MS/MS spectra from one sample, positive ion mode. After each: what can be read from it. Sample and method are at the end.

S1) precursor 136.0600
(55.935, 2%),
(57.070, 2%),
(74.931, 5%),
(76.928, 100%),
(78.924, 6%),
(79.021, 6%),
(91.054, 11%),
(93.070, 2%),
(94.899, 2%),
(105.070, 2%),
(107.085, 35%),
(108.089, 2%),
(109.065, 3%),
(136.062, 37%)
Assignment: Best ion formula, uncertain: C4H10NO4+. Possibly formed in the source. Much of the strong signal is not assigned to this ion. Eluted at 1.3 min.

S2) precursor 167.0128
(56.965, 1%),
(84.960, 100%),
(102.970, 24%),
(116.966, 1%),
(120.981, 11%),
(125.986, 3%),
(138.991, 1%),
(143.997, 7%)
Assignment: Likely inorganic or metal-containing ion. (p = 0.80). Eluted at 1.3 min.

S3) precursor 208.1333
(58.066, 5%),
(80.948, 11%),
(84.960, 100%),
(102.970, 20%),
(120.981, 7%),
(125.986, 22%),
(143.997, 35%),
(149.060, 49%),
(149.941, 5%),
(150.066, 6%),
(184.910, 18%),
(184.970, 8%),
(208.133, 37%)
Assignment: Best ion formula, uncertain: C12H18NO2+. Much of the strong signal is not assigned to this ion. Eluted at 1.3 min.

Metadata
Instrument: Q Exactive
Study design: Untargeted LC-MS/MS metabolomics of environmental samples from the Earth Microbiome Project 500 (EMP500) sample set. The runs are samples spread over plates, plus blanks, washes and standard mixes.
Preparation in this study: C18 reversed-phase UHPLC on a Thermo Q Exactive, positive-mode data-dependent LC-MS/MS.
Material: standard mix
Method: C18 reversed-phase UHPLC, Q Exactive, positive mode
Run type: standard
Study: EMP 500 Metabolomics
